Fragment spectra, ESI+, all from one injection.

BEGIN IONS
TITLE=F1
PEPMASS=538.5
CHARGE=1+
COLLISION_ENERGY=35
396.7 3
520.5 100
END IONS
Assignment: Reads as inorganic or metal-containing ion. Confidence 0.65. RT = 5409 s

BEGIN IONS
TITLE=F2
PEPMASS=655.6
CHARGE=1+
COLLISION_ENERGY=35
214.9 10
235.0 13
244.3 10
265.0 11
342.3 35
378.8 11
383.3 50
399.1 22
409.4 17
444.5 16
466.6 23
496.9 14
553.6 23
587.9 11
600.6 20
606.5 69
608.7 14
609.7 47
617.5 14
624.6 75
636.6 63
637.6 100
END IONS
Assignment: Reads as inorganic or metal-containing ion. Confidence 0.65. RT = 6233 s

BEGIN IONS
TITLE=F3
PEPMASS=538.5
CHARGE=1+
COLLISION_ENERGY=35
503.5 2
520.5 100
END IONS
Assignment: Reads as inorganic or metal-containing ion. Confidence 0.65. RT = 5234 s

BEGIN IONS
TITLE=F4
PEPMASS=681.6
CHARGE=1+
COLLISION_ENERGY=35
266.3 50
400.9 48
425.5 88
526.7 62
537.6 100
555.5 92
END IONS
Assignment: Reads as inorganic or metal-containing ion. Confidence 0.65. RT = 6305 s

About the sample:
Listed for the study as a whole: food metagenome, blank sample
Instrument: LTQ-FT (Thermo Fisher Scientific)
Sample metadata: food: Cheese (Parmesan); organism: food metagenome
Data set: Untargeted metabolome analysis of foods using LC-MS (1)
